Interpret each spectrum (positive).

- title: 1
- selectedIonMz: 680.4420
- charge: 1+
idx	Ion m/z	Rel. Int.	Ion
1	473.044	4
2	351.768	4
3	177.111	20	C8H17O4+
4	143.015	5
5	133.085	93	C6H13O3+
6	131.069	9	C6H11O3+
7	107.069	10	C4H11O3+
8	104.071	4
9	89.059	100	C4H9O2+
10	87.043	15	C4H7O2+
-> Likely formula C30H62O15 ([M+NH4]+, ion C30H66NO15+). Likely class: Organooxygen compounds. RT 4.2 min.
Structure candidates for C30H62O15 [M+NH4]+, most likely first: CCOCCOCCOCCOCCOCCOCCOCCOCCOCCOCCOCCOCCOCCOCCO: 0.43 | OCCOCCOCCOCCOCCOCCOCCCCOCCOCCOCCOCCOCCOCCOCCO: 0.17 | other: 0.40

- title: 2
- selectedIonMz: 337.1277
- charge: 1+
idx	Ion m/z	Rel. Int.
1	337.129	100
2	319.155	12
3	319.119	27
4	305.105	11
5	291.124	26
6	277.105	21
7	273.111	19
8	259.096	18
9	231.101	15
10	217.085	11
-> Precursor loses C2H4O2 to 277.105, CH2O2 + H2O to 273.111. Formula: undetermined. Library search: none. RT 4.2 min.

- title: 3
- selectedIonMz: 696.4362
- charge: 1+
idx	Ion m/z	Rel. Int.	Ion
1	177.112	16	C8H17O4+
2	175.096	4	C8H15O4+
3	133.085	80	C6H13O3+
4	131.070	6	C6H11O3+
5	130.085	2
6	117.090	3
7	107.070	9	C4H11O3+
8	89.059	100	C4H9O2+
9	87.044	14	C4H7O2+
10	73.064	3
-> [M+NH4]+ of C30H62O16, probably HO-PEG15-OH, OCCOCCOCCOCCOCCOCCOCCOCCOCCOCCOCCOCCOCCOCCOCCO. Likely class: Organooxygen compounds. RT 4.2 min.
Structure candidates for C30H62O16 [M+NH4]+, most likely first: HO-PEG15-OH, OCCOCCOCCOCCOCCOCCOCCOCCOCCOCCOCCOCCOCCOCCOCCO: 0.89 | other: 0.11

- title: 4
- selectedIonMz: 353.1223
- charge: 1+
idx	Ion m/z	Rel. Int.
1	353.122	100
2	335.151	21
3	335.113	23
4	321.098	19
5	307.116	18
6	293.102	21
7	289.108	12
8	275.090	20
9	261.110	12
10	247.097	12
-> Best ion formula, uncertain: C17H21O8+. This spectrum alone may not be enough to confirm it. RT 4.2 min.

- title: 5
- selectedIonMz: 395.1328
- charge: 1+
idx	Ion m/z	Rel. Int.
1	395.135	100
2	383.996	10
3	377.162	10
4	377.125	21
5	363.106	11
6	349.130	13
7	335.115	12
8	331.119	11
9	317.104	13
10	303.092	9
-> Precursor loses CH4O to 363.106. Formula: undetermined. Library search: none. RT 4.2 min.

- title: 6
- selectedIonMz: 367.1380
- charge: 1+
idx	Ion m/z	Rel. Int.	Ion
1	367.137	100	precursor
2	349.169	23
3	349.132	23
4	335.115	14
5	321.133	17	C17H21O6+
6	307.118	16
7	307.081	11	C15H15O7+
8	303.122	15	C17H19O5+
9	289.107	14	C16H17O5+
10	261.112	10	C15H17O4+
-> The ion is C18H23O8+. RT 4.3 min.
Structure candidates for C18H22O8 [M+H]+, most likely first: Perenniporide c, CCc1c(OC)cc2c(c1O)C(=O)CC1(OC)OC(C(=O)OC)CC21O: 0.19 | Perenniporide b, CCc1c(OC)cc2c(c1O)C(=O)C=C(OC)C2(O)CC(O)C(=O)OC: 0.06 | other: 0.75

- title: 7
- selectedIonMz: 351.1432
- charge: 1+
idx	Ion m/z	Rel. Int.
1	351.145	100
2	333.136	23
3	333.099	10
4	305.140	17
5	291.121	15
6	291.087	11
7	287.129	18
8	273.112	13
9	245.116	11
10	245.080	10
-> Precursor loses C2H4O2 to 291.121. Formula: undetermined. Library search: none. RT 4.3 min.

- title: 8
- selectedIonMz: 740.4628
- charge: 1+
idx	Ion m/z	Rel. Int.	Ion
1	177.111	16	C8H17O4+
2	175.096	4
3	151.097	2
4	133.085	94	C6H13O3+
5	131.070	8	C6H11O3+
6	130.085	3
7	117.091	3
8	107.070	8	C4H11O3+
9	89.059	100	C4H9O2+
10	87.044	15	C4H7O2+
-> [M+NH4]+ of C32H66O17, probably HO-PEG16-OH, OCCOCCOCCOCCOCCOCCOCCOCCOCCOCCOCCOCCOCCOCCOCCOCCO. Likely class: Organooxygen compounds. RT 4.4 min.
Structure candidates for C32H66O17 [M+NH4]+, most likely first: HO-PEG16-OH, OCCOCCOCCOCCOCCOCCOCCOCCOCCOCCOCCOCCOCCOCCOCCOCCO: 0.84 | other: 0.16

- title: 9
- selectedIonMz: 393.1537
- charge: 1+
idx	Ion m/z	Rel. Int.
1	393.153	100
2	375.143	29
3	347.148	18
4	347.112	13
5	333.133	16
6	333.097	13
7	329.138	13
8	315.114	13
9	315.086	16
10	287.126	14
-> Likely formula C20H24O8 ([M+H]+, ion C20H25O8+). RT 4.4 min.

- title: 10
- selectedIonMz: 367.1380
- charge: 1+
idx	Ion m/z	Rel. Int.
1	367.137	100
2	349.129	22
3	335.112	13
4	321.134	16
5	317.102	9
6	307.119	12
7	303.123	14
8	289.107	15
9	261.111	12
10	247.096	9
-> Likely formula C18H22O8 ([M+H]+, ion C18H23O8+). RT 4.4 min.

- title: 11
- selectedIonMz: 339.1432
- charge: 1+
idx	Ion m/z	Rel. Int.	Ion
1	339.142	100	precursor
2	321.133	32
3	307.118	15
4	303.122	15	C17H19O5+
5	293.138	26
6	279.121	18	C15H19O5+
7	279.085	16	C14H15O6+
8	275.126	21	C16H19O4+
9	261.111	22	C15H17O4+
10	261.075	16	C14H13O5+
-> Likely formula C17H22O7 ([M+H]+, ion C17H23O7+). RT 4.4 min.

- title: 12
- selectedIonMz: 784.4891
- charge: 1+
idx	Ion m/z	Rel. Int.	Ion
1	221.137	3
2	177.112	18	C8H17O4+
3	175.096	5	C8H15O4+
4	133.086	89	C6H13O3+
5	131.070	6	C6H11O3+
6	130.085	2
7	117.091	4
8	107.070	8	C4H11O3+
9	89.059	100	C4H9O2+
10	87.044	21	C4H7O2+
-> [M+NH4]+ of C34H70O18, probably HO-PEG17-OH, OCCOCCOCCOCCOCCOCCOCCOCCOCCOCCOCCOCCOCCOCCOCCOCCOCCO. Likely class: Organooxygen compounds. RT 4.5 min.
Structure candidates for C34H70O18 [M+NH4]+, most likely first: HO-PEG17-OH, OCCOCCOCCOCCOCCOCCOCCOCCOCCOCCOCCOCCOCCOCCOCCOCCOCCO: 0.87 | other: 0.13

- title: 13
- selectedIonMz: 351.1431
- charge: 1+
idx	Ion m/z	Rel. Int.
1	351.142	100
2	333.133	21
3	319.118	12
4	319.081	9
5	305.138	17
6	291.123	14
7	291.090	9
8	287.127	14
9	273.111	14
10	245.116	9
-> The ion is C18H23O7+. RT 4.5 min.

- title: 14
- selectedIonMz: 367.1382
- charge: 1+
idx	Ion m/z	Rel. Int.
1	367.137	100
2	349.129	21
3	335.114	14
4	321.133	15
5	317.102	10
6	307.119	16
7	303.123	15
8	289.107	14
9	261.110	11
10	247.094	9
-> Best ion formula, uncertain: C18H23O8+. RT 4.5 min.

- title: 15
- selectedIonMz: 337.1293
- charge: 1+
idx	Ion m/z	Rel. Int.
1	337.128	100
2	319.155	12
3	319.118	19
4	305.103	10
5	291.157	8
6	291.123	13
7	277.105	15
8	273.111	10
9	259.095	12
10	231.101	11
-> Precursor loses H2O to 319.118, CH4O to 305.103, CH2O2 to 291.123. Formula: undetermined. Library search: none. RT 4.5 min.

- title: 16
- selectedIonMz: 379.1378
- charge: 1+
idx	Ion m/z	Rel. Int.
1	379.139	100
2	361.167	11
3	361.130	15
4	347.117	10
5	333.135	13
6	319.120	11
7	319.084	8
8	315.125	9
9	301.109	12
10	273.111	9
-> The ion is C19H23O8+. This scan alone may not settle the call. RT 4.6 min.

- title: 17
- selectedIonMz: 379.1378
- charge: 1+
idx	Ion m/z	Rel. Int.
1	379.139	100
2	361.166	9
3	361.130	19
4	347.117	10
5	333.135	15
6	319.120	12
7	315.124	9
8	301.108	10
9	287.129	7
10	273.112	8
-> The ion is C19H23O8+. This scan alone may not settle the call. RT 4.6 min.

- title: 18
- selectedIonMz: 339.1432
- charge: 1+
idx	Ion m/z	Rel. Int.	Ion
1	339.143	100	precursor
2	321.134	24
3	307.118	12
4	293.139	23
5	279.121	20	C15H19O5+
6	279.086	16	C14H15O6+
7	275.126	18	C16H19O4+
8	261.112	25	C15H17O4+
9	261.074	12	C14H13O5+
10	233.116	15	C14H17O3+
-> Likely formula C17H22O7 ([M+H]+, ion C17H23O7+). RT 4.6 min.

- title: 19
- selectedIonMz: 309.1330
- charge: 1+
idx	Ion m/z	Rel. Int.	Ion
1	309.132	100	precursor
2	291.123	28
3	277.106	13	C15H17O5+
4	263.127	22	C15H19O4+
5	249.111	28	C14H17O4+
6	249.075	19	C13H13O5+
7	245.116	17	C15H17O3+
8	235.095	14	C13H15O4+
9	231.100	22	C14H15O3+
10	203.106	15	C13H15O2+
-> Likely formula C16H20O6 ([M+H]+, ion C16H21O6+). RT 4.6 min.

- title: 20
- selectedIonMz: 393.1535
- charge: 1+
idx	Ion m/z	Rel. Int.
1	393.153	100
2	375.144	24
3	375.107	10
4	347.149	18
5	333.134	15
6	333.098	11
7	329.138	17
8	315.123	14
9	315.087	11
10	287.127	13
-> Best ion formula, uncertain: C20H25O8+. RT 4.6 min.

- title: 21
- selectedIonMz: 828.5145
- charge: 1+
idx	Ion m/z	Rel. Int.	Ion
1	216.854	2
2	177.111	19	C8H17O4+
3	175.096	7	C8H15O4+
4	134.918	2
5	133.085	97	C6H13O3+
6	131.070	8	C6H11O3+
7	117.090	4
8	107.070	5	C4H11O3+
9	89.059	100	C4H9O2+
10	87.043	20	C4H7O2+
-> Tentatively OCCOCCOCCOCCOCCOCCOCCOCCOCCOCCOCCOCCOCCOCCOCCOCCOCCOCCO (C36H74O19, [M+NH4]+). Likely class: Organooxygen compounds. RT 4.6 min.
Structure candidates for C36H74O19 [M+NH4]+, most likely first: OCCOCCOCCOCCOCCOCCOCCOCCOCCOCCOCCOCCOCCOCCOCCOCCOCCOCCO: 0.69 | other: 0.31

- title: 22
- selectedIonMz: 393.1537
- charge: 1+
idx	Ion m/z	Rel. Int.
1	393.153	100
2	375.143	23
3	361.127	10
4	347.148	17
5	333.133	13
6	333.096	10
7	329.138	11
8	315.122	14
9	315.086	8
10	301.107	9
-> Best ion formula, uncertain: C20H25O8+. RT 4.7 min.

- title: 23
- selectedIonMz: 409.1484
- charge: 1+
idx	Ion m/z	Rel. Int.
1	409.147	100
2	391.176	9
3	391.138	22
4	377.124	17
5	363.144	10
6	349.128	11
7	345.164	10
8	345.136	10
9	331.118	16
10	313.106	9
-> Likely formula C20H24O9 ([M+H]+, ion C20H25O9+). RT 4.7 min.

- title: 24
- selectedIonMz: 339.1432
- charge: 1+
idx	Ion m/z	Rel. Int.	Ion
1	339.143	100	precursor
2	321.133	25
3	307.118	20
4	293.138	25
5	289.108	14
6	279.122	20	C15H19O5+
7	275.128	21
8	261.111	27	C15H17O4+
9	261.074	15	C14H13O5+
10	233.116	16	C14H17O3+
-> Likely formula C17H22O7 ([M+H]+, ion C17H23O7+). RT 4.7 min.

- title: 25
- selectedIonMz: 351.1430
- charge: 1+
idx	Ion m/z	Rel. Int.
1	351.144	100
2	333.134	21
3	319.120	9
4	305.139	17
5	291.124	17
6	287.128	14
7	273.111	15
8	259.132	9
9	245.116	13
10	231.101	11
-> The ion is C18H23O7+. This scan alone may not settle the call. RT 4.7 min.

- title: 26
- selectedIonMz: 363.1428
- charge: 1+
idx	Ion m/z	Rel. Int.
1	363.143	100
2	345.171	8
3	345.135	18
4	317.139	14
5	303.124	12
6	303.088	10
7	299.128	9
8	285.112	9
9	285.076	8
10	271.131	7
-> The ion is C19H23O7+. Another ion of the same compound would help confirm this. RT 4.7 min.

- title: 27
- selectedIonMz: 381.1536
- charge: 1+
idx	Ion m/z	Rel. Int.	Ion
1	381.152	100	precursor
2	363.143	22	C19H23O7+
3	349.128	13
4	335.148	17	C18H23O6+
5	321.132	14	C17H21O6+
6	317.137	16	C18H21O5+
7	303.122	18	C17H19O5+
8	303.086	11
9	289.106	11	C16H17O5+
10	275.126	12	C16H19O4+
-> Likely formula C19H24O8 ([M+H]+, ion C19H25O8+). RT 4.8 min.

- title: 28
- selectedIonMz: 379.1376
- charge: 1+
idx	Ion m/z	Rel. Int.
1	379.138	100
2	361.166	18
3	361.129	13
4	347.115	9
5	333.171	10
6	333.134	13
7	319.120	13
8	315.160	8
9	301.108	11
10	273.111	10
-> The ion is C19H23O8+. This scan alone may not settle the call. RT 4.8 min.

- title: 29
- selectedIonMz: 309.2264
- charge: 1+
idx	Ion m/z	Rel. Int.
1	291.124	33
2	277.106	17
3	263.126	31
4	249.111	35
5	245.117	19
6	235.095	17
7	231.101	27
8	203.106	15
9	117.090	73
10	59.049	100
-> Likely PPG (5), CC(O)COC(C)COC(C)COC(C)COC(C)CO or a close isomer (C15H32O6, [M+H]+). RT 4.9 min.

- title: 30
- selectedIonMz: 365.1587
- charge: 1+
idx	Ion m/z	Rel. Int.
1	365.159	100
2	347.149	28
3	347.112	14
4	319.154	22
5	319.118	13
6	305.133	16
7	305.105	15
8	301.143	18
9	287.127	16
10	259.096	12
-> The ion is C19H25O7+. This scan alone may not settle the call. RT 4.9 min.

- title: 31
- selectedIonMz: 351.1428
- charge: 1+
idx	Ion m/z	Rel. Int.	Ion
1	351.142	100	precursor
2	333.169	8
3	333.133	19	C18H21O6+
4	319.118	10
5	315.122	7	C18H19O5+
6	305.138	17	C17H21O5+
7	291.122	12	C16H19O5+
8	287.127	11	C17H19O4+
9	273.111	10	C16H17O4+
10	245.117	9	C15H17O3+
-> Likely formula C18H22O7 ([M+H]+, ion C18H23O7+). RT 4.9 min.

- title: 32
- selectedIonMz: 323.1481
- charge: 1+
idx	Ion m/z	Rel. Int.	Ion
1	323.149	100	precursor
2	305.138	35
3	291.121	17	C16H19O5+
4	277.143	26	C16H21O4+
5	277.104	16
6	263.127	25	C15H19O4+
7	263.090	24	C14H15O5+
8	259.132	18	C16H19O3+
9	245.116	24	C15H17O3+
10	245.080	16	C14H13O4+
-> Likely formula C17H22O6 ([M+H]+, ion C17H23O6+). RT 4.9 min.

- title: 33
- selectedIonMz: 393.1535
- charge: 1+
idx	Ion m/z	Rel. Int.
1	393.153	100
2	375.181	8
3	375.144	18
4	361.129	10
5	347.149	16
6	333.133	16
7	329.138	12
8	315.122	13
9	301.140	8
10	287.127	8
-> Likely formula C20H24O8 ([M+H]+, ion C20H25O8+). RT 4.9 min.

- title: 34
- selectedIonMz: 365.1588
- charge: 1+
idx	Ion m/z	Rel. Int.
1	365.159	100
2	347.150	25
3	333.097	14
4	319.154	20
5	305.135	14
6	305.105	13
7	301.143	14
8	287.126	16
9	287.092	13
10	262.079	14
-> Likely formula C19H24O7 ([M+H]+, ion C19H25O7+). RT 4.9 min.

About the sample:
Instrument: Q Exactive
This injection: run type: blank
Study: Refractory Dissolved Organic Matter Project - Lab
